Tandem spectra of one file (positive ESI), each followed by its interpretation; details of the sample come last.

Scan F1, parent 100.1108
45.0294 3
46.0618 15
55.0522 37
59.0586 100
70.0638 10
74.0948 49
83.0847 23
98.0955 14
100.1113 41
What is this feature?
Tentative composition C6H14N+. This scan alone may not settle the call. Some main peaks are unassigned, so the spectrum may be mixed. Observed at 13.0 min.

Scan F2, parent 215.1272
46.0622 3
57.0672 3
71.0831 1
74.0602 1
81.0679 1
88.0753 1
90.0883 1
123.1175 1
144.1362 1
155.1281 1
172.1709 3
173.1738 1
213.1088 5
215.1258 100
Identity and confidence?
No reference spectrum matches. Formula: undetermined. Fragments with one fitting formula: 123.1175 C9H15+. Observed at 13.9 min.

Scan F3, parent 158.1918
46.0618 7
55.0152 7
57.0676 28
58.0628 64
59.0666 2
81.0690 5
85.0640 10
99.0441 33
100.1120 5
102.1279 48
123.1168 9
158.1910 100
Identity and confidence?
C10H24N+; most likely C10H23N as [M+H]+. No structure assigned. Observed at 13.1 min.

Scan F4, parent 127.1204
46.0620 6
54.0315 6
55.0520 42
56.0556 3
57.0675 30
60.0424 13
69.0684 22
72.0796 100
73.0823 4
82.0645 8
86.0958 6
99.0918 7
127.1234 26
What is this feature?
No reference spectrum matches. Formula: undetermined. Fragments with one fitting formula: 86.0958 C5H12N+, 72.0796 C4H10N+. Observed at 14.5 min.

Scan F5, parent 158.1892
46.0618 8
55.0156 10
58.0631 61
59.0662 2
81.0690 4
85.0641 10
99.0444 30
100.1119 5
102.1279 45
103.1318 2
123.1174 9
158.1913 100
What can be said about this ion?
The ion is C10H24N+. Observed at 13.6 min.

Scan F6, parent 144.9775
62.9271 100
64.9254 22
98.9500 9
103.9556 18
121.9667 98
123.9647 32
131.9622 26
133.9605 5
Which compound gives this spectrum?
Likely inorganic or metal-containing ion. Observed at 12.9 min.

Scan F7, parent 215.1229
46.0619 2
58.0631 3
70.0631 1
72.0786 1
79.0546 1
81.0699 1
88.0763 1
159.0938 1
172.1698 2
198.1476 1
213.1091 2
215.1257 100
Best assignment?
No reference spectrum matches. Formula: undetermined. Fragments with one fitting formula: 88.0763 C4H10NO+, 81.0699 C6H9+, 79.0546 C6H7+. Observed at 14.4 min.

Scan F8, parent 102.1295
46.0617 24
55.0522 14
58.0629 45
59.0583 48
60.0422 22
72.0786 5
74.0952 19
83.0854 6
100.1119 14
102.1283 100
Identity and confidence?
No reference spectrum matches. Formula: undetermined. Fragments with one fitting formula: 100.1119 C6H14N+. Observed at 13.1 min.

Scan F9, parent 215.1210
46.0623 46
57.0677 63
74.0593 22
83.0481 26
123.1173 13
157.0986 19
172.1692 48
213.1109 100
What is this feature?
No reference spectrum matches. Formula: undetermined. Fragments with one fitting formula: 123.1173 C9H15+, 74.0593 C3H8NO+. Observed at 13.7 min.

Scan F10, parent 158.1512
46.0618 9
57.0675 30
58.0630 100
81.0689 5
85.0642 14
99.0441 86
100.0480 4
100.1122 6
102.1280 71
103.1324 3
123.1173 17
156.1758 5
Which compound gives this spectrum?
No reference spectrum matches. Formula: undetermined. Fragments with one fitting formula: 102.1280 C6H16N+, 100.1122 C6H14N+. Observed at 13.7 min.

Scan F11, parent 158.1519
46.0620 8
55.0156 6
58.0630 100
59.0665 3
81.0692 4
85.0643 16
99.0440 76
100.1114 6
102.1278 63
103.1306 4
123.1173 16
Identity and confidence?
Tentative composition C9H20NO+. This scan alone may not settle the call. Observed at 14.7 min.

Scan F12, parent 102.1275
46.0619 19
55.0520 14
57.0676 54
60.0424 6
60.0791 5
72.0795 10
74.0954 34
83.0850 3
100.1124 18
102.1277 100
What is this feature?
The ion is C6H16N+. This scan alone may not settle the call. Observed at 14.4 min.

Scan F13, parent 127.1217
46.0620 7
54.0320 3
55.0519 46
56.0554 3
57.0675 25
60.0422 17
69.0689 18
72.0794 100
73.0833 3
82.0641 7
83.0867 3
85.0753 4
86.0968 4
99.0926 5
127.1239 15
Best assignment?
Tentative composition C7H15N2+. This scan alone may not settle the call. Observed at 13.3 min.

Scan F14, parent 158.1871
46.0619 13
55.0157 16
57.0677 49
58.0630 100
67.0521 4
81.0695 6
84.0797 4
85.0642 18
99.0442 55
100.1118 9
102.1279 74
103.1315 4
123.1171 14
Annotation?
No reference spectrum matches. Formula: undetermined. Observed at 13.3 min.

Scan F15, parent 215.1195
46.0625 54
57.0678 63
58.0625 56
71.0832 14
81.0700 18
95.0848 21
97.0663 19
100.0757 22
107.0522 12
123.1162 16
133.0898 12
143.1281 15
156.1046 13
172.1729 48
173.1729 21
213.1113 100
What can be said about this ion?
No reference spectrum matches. Formula: undetermined. Fragments with one fitting formula: 143.1281 C6H15N4+, 81.0700 C6H9+. Observed at 12.9 min.

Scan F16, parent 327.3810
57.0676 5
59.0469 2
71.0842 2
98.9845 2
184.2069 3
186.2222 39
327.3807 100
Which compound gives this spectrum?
[M]+ of C22H48N; a weak lead is Didecyl-dimethylammonium, CCCCCCCCCC[N+](C)(C)CCCCCCCCCC or something close to it. Likely class: Organonitrogen compounds. What was isolated is the M+1 isotope of that ion. Observed at 14.6 min.

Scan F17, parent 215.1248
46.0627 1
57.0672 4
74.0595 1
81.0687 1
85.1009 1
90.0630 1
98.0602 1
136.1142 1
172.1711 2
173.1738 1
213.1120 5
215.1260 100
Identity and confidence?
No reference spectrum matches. Formula: undetermined. Fragments with one fitting formula: 85.1009 C6H13+. Observed at 14.0 min.

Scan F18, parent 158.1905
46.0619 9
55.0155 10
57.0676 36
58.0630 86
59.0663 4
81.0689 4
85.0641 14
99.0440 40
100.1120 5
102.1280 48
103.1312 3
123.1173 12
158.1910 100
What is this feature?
The ion is C10H24N+. Observed at 15.0 min.

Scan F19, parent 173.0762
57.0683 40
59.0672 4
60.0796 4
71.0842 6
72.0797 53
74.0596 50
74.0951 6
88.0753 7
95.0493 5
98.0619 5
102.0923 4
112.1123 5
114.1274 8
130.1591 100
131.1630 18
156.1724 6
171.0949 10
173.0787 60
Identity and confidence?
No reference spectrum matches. Formula: undetermined. Observed at 15.0 min.

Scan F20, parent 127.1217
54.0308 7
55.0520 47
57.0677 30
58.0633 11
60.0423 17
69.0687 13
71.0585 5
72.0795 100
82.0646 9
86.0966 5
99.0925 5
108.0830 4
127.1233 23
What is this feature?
Tentative composition C7H15N2+. This scan alone may not settle the call. Observed at 14.3 min.
Assigned peaks: m/z 69.0687 C5H9+ (C2H6N2 lost); m/z 72.0795 C4H10N+ (C3H5N lost); m/z 82.0646 C5H8N+ (C2H7N lost); m/z 86.0966 C5H12N+ (C2H3N lost); m/z 99.0925 C5H11N2+ (C2H4 lost); m/z 127.1233 precursor

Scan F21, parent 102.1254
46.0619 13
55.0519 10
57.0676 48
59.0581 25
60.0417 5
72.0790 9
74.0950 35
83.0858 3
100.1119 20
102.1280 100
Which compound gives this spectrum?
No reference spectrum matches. Formula: undetermined. Losses from the precursor: C2H4 to 74.0950, C2H7N to 57.0676. Observed at 14.0 min.

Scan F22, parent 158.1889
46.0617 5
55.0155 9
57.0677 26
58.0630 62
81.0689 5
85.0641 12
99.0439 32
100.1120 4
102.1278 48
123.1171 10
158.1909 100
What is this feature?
The ion is C10H24N+. Observed at 13.3 min.

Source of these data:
Sample origin: Taonia atomaria
Mass spectrometer: LCMS-qTOF
Preparation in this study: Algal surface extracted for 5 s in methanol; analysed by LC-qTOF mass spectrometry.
Study design: Surface metabolites of the brown alga Taonia atomaria were extracted by a brief methanol dip as part of the EMBRC-France EMPREINTES project.
Material: algal surface extract
Extract: methanol, 5 s surface dip
Project: Taonia atomaria EMPREINTES project
